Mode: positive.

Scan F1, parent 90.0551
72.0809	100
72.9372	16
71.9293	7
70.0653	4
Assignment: Best ion formula, uncertain: C3H8NO2+. Some main peaks are unassigned, so the spectrum may be mixed. The spectrum may be mixed. RT 3.5 min. CE 32.

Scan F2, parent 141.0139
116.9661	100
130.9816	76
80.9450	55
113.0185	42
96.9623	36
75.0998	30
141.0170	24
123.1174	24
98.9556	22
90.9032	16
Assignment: Likely inorganic or metal-containing ion. (p = 0.80) The spectrum may be mixed. RT 3.5 min. CE 32.

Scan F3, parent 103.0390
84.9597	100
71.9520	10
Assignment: Likely formula C4H6O3 ([M+H]+, ion C4H7O3+). Some main peaks are unassigned, so the spectrum may be mixed. The spectrum may be mixed. RT 3.5 min. CE 32.

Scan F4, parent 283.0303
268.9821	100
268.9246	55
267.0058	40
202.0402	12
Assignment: Likely inorganic or metal-containing ion. (p = 0.80). RT 3.5 min. CE 32.

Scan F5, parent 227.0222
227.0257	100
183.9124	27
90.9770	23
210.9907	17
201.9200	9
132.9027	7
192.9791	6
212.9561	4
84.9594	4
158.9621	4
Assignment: Likely inorganic or metal-containing ion. (p = 0.80) The spectrum may be mixed. RT 3.5 min. CE 32.

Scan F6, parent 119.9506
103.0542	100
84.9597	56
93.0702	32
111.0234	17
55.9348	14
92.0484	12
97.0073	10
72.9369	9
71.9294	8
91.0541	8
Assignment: Likely inorganic or metal-containing ion. This scan alone may not settle the call. (p = 0.78) The spectrum may be mixed. RT 3.6 min. CE 32.

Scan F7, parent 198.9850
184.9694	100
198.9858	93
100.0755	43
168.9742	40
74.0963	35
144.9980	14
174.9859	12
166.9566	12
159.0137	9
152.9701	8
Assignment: Likely inorganic or metal-containing ion. (p = 0.80) The spectrum may be mixed. RT 3.5 min. CE 32.

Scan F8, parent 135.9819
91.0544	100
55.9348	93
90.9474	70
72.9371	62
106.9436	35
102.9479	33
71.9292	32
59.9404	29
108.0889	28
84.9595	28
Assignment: Likely inorganic or metal-containing ion. (p = 0.80) The spectrum may be mixed. RT 3.5 min. CE 32.

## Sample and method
Sample origin: Homo sapiens
Mass spectrometer: Thermo Q Exactive HF-X Orbitrap
Study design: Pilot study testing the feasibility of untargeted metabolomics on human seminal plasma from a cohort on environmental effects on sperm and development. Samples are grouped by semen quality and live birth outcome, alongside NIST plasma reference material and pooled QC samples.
Run type: standard
Material: NIST SRM 1950 blood plasma
Sample: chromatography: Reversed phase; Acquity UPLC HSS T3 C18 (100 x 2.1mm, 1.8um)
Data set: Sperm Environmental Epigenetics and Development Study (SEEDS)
